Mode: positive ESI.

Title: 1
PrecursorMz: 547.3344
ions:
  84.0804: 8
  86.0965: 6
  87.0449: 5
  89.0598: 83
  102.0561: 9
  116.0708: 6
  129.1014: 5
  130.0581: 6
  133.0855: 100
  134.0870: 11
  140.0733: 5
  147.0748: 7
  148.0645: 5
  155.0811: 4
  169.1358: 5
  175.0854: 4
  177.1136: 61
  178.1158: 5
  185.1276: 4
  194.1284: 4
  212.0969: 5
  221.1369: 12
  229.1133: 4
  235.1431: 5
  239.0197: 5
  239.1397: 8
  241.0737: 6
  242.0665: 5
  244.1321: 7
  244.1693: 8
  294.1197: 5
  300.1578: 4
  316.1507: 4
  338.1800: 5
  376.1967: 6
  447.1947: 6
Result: [M+H]+ of C24H50O13, probably dodecaethylene glycol, OCCOCCOCCOCCOCCOCCOCCOCCOCCOCCOCCOCCO. Class: Organooxygen compounds. Estimated probability 0.83. RT 194 s.
Peaks:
87.0449 C4H7O2+
89.0598 C4H9O2+ (piece *CCOCCO)
133.0855 C6H13O3+ (piece *CCOCCOCCO)
177.1136 C8H17O4+ (piece *CCOCCOCCOCCO)
221.1369 C10H21O5+ (piece *CCOCCOCCOCCOCCO)
Structure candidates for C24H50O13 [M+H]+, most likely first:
dodecaethylene glycol, OCCOCCOCCOCCOCCOCCOCCOCCOCCOCCOCCOCCO (83%)
OCCOCCOCCOCCOCCOCCCCOCCOCCOCCOCCOCCOO (6%)
COC(COCCOCCOCCOCCOCCOCCOCCOCCOCCOCCO)OC (3%)
not listed (8%)

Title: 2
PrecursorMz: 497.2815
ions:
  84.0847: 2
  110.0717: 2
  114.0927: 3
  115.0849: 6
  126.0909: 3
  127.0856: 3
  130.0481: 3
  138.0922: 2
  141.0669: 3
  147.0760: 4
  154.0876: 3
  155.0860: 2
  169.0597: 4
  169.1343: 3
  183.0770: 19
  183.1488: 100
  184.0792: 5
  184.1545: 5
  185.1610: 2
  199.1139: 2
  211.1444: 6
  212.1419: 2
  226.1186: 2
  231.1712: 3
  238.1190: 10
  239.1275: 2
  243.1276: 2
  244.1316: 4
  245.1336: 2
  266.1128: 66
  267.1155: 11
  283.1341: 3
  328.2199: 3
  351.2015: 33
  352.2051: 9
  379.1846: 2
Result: Likely formula C23H37N5O7 ([M+H]+, ion C23H38N5O7+). Class: Polypeptides. The selected precursor is its M+1 isotope peak. Estimated probability 0.89. RT 196 s.

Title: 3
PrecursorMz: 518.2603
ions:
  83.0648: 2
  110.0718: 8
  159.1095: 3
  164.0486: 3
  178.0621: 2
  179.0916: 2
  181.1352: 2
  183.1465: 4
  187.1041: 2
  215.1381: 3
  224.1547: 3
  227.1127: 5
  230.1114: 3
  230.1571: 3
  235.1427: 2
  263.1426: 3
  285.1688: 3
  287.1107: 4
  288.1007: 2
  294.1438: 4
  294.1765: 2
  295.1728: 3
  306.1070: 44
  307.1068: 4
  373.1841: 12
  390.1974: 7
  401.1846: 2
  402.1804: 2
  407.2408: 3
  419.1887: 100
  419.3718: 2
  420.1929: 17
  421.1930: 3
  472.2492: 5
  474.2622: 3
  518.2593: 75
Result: Likely formula C23H37N5O7 ([M+Na]+, ion C23H37N5NaO7+). Estimated probability 0.82. RT 196 s.
Peaks:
110.0718 C5H8N3+
472.2492 C22H35N5NaO5+ loss of CH2O2
518.2593 C23H37N5NaO7+ (precursor)

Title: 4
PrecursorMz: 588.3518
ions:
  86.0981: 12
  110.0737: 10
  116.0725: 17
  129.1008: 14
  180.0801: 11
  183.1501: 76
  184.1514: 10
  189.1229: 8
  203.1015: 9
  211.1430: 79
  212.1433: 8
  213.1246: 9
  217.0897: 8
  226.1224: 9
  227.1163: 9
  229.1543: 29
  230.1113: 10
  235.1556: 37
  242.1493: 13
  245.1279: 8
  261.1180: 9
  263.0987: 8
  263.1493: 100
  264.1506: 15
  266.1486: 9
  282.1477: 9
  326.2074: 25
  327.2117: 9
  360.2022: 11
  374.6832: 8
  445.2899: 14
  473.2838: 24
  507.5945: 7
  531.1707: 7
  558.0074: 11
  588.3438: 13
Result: Low-mass fragments fit 86.0981 C5H12N+. No formula scored well. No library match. RT 197 s.

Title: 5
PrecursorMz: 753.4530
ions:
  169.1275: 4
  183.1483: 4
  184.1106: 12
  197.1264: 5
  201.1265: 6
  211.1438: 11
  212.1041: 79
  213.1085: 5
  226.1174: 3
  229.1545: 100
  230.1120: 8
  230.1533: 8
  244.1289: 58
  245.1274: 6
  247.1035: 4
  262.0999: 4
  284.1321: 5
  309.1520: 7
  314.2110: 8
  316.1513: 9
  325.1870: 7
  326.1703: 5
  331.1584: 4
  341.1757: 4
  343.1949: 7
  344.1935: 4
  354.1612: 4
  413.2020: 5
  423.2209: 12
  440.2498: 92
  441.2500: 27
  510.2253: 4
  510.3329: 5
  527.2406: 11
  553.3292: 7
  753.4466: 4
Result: Likely formula C35H60N8O10 ([M+H]+, ion C35H61N8O10+). Estimated probability 0.78. RT 197 s.
Peaks:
183.1483 C10H19N2O+
184.1106 C13H14N+
201.1265 C14H17O+
212.1041 C9H14N3O3+
230.1533 C15H20NO+
753.4466 C35H61N8O10+ (precursor)

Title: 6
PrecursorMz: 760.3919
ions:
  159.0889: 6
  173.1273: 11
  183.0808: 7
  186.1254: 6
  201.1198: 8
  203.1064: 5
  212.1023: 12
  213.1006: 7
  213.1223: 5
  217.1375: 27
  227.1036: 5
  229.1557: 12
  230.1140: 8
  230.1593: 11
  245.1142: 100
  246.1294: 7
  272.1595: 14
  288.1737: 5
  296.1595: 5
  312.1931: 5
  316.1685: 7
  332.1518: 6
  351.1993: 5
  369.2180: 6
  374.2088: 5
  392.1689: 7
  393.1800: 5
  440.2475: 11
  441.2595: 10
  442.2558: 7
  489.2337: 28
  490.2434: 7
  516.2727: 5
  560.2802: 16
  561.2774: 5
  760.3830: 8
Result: Likely formula C36H53N7O11 ([M+H]+, ion C36H54N7O11+). A better scan would help confirm this. Estimated probability 0.84. RT 198 s.
Peaks:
173.1273 C8H17N2O2+
183.0808 C13H11O+
203.1064 C13H15O2+
212.1023 C9H14N3O3+
213.1223 C10H17N2O3+
229.1557 C11H21N2O3+
230.1593 C9H20N5O2+
760.3830 C36H54N7O11+ (precursor)

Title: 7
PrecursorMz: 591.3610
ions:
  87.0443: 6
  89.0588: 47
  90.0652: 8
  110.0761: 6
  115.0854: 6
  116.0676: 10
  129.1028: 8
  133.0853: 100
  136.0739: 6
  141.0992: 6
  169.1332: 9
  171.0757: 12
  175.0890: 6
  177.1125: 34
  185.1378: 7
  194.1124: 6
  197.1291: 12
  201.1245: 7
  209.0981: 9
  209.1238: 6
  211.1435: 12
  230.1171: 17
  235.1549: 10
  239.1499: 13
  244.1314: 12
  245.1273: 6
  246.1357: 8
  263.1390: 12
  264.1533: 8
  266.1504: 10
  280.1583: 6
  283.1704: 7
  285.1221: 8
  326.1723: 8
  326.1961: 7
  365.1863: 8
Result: [M+H]+ of C26H54O14, probably HO-PEG13-OH, OCCOCCOCCOCCOCCOCCOCCOCCOCCOCCOCCOCCOCCO. Class: Organooxygen compounds. Estimated probability 0.83. RT 198 s.
Peaks:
87.0443 C4H7O2+
89.0588 C4H9O2+ (piece *CCOCCO)
133.0853 C6H13O3+ (piece *CCOCCOCCO)
177.1125 C8H17O4+ (piece *CCOCCOCCOCCO)
209.0981 C15H13O+
235.1549 C11H23O5+
239.1499 C10H23O6+ (piece *OCCOCCOCCOCCOCCO)
283.1704 C19H23O2+
Structure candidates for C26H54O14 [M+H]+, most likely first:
HO-PEG13-OH, OCCOCCOCCOCCOCCOCCOCCOCCOCCOCCOCCOCCOCCO (83%)
not listed (17%)

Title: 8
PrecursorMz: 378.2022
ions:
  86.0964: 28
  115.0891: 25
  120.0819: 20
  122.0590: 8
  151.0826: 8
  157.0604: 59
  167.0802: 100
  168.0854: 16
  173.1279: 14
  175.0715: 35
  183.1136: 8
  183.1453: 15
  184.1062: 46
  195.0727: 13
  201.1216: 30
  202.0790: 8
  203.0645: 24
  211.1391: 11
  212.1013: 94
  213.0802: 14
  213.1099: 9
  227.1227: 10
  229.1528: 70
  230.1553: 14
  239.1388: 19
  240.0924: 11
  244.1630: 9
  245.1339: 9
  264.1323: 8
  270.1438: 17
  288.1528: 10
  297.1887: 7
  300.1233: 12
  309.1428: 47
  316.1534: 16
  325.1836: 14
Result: Likely magnesium adduct ion: MgC18H30N2O5+. Estimated probability 0.60. RT 198 s.

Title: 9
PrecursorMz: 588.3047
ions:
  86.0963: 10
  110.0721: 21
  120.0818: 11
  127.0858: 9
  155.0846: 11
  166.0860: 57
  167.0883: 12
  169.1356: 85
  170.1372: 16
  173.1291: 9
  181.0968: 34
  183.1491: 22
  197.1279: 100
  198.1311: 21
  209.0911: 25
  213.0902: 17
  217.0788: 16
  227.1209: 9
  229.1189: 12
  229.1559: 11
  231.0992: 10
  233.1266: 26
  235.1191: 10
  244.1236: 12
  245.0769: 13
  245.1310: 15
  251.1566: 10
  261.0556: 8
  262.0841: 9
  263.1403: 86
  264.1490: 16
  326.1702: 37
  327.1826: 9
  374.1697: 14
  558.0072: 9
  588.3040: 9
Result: [M+H]+ of C29H41N5O8; a weak lead is CC(C)C(NC(=O)C1CCCN1)C(=O)NC(CCC(=O)O)C(=O)N1CCCC1C(=O)NC(Cc1ccccc1)C(=O)O or something close to it. Estimated probability 0.51. RT 200 s.
Peaks:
86.0963 C5H12N+
110.0721 C5H8N3+
120.0818 C8H10N+
127.0858 C6H11N2O+
155.0846 C12H11+
166.0860 C9H12NO2+
173.1291 C8H17N2O2+
181.0968 C9H13N2O2+
183.1491 C10H19N2O+
197.1279 C10H17N2O2+
209.0911 C10H13N2O3+
213.0902 C14H13O2+
229.1189 C10H17N2O4+
244.1236 C5H18N5O6+
245.0769 C9H13N2O6+
251.1566 C17H19N2+
261.0556 C17H9O3+
264.1490 C17H18N3+
588.3040 C29H42N5O8+ (precursor)
Structure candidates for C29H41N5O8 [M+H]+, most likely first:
CC(C)C(NC(=O)C1CCCN1)C(=O)NC(CCC(=O)O)C(=O)N1CCCC1C(=O)NC(Cc1ccccc1)C(=O)O (38%)
CC(C)C(N)C(=O)N1CCCC1C(=O)NC(CCC(=O)O)C(=O)N1CCCC1C(=O)NC(Cc1ccccc1)C(=O)O (in silico) (4%)
not listed (58%)

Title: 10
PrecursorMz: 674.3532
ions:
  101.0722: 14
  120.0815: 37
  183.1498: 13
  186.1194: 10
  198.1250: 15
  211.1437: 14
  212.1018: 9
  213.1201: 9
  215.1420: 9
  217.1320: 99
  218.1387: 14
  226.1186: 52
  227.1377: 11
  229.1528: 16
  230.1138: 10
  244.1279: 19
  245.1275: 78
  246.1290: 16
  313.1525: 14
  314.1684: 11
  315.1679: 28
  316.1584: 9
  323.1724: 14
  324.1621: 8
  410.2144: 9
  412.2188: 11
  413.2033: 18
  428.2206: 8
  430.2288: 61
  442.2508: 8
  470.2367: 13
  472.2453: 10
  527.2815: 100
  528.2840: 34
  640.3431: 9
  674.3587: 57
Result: Likely CC(C)C(NC(=O)C(CO)NC(=O)C(CCC(N)=O)NC(=O)C1CCCN1C(=O)C1CCCN1C(=O)C(N)Cc1ccccc1)C(=O)O or a close isomer (C32H47N7O9, [M+H]+). Class: Polypeptides. Estimated probability 0.71. RT 201 s.
Peaks:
101.0722 C4H9N2O+
120.0815 C8H10N+
183.1498 C10H19N2O+
211.1437 C11H19N2O2+
212.1018 C9H14N3O3+
213.1201 C5H17N4O5+
215.1420 C15H19O+
226.1186 C10H16N3O3+
227.1377 C11H19N2O3+
229.1528 C11H21N2O3+
245.1275 C14H17N2O2+
Structure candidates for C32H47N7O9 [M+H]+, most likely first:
CC(C)C(NC(=O)C(CO)NC(=O)C(CCC(N)=O)NC(=O)C1CCCN1C(=O)C1CCCN1C(=O)C(N)Cc1ccccc1)C(=O)O (71%)
not listed (29%)

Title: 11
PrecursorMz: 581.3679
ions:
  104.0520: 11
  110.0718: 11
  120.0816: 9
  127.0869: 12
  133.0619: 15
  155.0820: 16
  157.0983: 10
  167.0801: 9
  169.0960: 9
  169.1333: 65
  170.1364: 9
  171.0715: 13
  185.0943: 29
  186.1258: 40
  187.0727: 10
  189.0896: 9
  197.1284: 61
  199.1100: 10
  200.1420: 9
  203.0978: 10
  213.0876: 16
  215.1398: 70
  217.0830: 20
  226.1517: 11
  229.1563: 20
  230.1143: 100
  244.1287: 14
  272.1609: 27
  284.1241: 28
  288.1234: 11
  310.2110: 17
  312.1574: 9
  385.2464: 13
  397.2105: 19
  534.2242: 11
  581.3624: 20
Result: [M+H]+ of C28H48N6O7; a weak lead is CC(C)CC(NC(=O)C(NC(=O)C1CCCN1)C(C)C)C(=O)NCC(=O)N1CCCC1C(=O)NC(C(=O)O)C(C)C or something close to it. Estimated probability 0.51. RT 201 s.
Peaks:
110.0718 C5H8N3+
120.0816 C8H10N+
127.0869 C6H11N2O+
133.0619 C4H9N2O3+
155.0820 C7H11N2O2+
157.0983 C7H13N2O2+
169.0960 C8H13N2O2+
169.1333 C9H17N2O+
197.1284 C10H17N2O2+
200.1420 C14H18N+
215.1398 C10H19N2O3+
226.1517 C6H20N5O4+
230.1143 C9H16N3O4+
244.1287 C10H18N3O4+
272.1609 C12H22N3O4+
284.1241 C12H18N3O5+
397.2105 C18H29N4O6+ loss of C10H20N2O
581.3624 C28H49N6O7+ (precursor)
Structure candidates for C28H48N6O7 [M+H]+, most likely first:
CC(C)CC(NC(=O)C(NC(=O)C1CCCN1)C(C)C)C(=O)NCC(=O)N1CCCC1C(=O)NC(C(=O)O)C(C)C (41%)
not listed (59%)

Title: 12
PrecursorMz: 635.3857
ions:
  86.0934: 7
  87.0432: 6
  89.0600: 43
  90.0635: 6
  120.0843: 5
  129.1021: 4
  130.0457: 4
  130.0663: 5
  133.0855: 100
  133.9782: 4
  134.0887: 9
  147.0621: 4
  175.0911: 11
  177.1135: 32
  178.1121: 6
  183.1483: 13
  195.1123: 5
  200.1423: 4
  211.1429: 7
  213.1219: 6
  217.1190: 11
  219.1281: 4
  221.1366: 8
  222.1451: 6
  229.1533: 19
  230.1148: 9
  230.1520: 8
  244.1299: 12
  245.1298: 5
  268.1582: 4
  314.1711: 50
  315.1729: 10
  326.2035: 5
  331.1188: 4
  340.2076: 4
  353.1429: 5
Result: [M+H]+ of C28H58O15, probably HO-PEG14-OH, OCCOCCOCCOCCOCCOCCOCCOCCOCCOCCOCCOCCOCCOCCO. Class: Organooxygen compounds. Estimated probability 0.83. RT 203 s.
Peaks:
87.0432 C4H7O2+
89.0600 C4H9O2+ (piece *CCOCCO)
133.0855 C6H13O3+ (piece *CCOCCOCCO)
177.1135 C8H17O4+ (piece *CCOCCOCCOCCO)
221.1366 C10H21O5+ (piece *CCOCCOCCOCCOCCO)
245.1298 C19H17+
331.1188 C18H19O6+
Structure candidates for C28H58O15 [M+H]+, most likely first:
HO-PEG14-OH, OCCOCCOCCOCCOCCOCCOCCOCCOCCOCCOCCOCCOCCOCCO (83%)
not listed (17%)

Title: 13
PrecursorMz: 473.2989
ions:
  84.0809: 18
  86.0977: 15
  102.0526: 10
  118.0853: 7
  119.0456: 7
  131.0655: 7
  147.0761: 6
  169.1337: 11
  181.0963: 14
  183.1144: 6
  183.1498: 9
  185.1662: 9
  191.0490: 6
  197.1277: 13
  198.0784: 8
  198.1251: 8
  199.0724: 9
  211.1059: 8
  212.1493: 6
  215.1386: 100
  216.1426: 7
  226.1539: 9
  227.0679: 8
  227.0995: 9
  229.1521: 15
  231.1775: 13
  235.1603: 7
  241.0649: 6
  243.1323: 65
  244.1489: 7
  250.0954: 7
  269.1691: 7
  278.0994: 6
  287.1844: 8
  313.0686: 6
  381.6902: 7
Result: Likely formula C22H40N4O7 ([M+H]+, ion C22H41N4O7+). A better scan would help confirm this. Estimated probability 0.87. RT 203 s.
Peaks:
84.0809 C5H10N+
86.0977 C5H12N+
118.0853 C5H12NO2+
119.0456 C3H7N2O3+
147.0761 C5H11N2O3+
169.1337 C9H17N2O+
181.0963 C9H13N2O2+
183.1144 C9H15N2O2+
183.1498 C10H19N2O+
185.1662 C10H21N2O+
197.1277 C10H17N2O2+
199.0724 C8H11N2O4+
215.1386 C10H19N2O3+
226.1539 C11H20N3O2+
227.0995 C5H15N4O6+
229.1521 C11H21N2O3+
250.0954 C15H12N3O+
269.1691 C10H25N2O6+
278.0994 C9H16N3O7+ loss of C13H25N
287.1844 C15H27O5+ loss of C7H14N4O2

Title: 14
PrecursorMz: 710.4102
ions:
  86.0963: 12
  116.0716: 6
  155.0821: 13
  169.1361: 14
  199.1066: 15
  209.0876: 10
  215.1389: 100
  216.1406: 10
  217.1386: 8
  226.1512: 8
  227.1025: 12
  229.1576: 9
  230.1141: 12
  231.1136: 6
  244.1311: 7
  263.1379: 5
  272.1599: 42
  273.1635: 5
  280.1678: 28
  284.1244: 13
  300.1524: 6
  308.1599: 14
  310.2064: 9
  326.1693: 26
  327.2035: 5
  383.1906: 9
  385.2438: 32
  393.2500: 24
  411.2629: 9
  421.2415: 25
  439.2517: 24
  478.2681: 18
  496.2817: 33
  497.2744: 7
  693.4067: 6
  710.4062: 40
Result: [M+H]+ of C33H55N7O10; a weak lead is CC(C)CC(NC(=O)C(NC(=O)C1CCCN1C(=O)C(N)CCC(=O)O)C(C)C)C(=O)NCC(=O)N1CCCC1C(=O)NC(C(=O)O)C(C)C or something close to it. Class: Polypeptides. Estimated probability 0.63. RT 206 s.
Peaks:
86.0963 C5H12N+
116.0716 C5H10NO2+
155.0821 C7H11N2O2+
199.1066 C9H15N2O3+
209.0876 C5H13N4O5+
215.1389 C10H19N2O3+
217.1386 C7H17N6O2+
226.1512 C6H20N5O4+
229.1576 C16H21O+
231.1136 C13H15N2O2+
310.2064 C11H28N5O5+
710.4062 C33H56N7O10+ (precursor)
Structure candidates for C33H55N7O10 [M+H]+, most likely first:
CC(C)CC(NC(=O)C(NC(=O)C1CCCN1C(=O)C(N)CCC(=O)O)C(C)C)C(=O)NCC(=O)N1CCCC1C(=O)NC(C(=O)O)C(C)C (63%)
not listed (37%)

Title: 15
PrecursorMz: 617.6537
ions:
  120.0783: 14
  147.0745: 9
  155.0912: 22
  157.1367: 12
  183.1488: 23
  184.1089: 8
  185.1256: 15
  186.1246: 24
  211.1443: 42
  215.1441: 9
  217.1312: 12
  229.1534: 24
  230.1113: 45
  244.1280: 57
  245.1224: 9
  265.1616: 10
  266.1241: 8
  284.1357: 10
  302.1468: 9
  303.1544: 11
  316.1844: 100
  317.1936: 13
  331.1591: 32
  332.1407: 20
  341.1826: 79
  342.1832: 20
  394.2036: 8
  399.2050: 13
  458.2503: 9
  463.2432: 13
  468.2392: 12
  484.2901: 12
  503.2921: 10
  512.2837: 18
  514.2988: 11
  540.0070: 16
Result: Low-mass fragments fit 147.0745 C5H11N2O3+. No formula scored well. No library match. RT 206 s.

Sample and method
MS platform: maXis
Setting: bioreactor
Time: 1 h
Treatment: Chenodeoxycholic acid
Dataset: Bile Acid Bioreactor Samples
Tags: Bile Acids
